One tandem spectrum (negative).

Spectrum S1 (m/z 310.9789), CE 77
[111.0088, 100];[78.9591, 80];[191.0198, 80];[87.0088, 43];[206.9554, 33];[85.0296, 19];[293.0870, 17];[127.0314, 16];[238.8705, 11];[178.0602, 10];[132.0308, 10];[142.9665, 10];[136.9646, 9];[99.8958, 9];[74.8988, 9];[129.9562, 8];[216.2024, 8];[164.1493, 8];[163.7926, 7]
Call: Low-mass fragments fit 87.0088 C3H3O3-, 85.0296 C4H5O2-. Retention time: 491 s.

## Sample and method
Organism: Mus musculus
MS platform: Thermo orbitrap exploris 240
Material: differentiated brown adipocytes
Time: 24 h
Treatment: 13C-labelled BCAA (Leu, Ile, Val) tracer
Genotype: control (empty vector)
Run details: Cell; chromatography: HILIC; ACQUITY UPLC BEH Amide (100 × 2.1mm, 1.7um)
Dataset: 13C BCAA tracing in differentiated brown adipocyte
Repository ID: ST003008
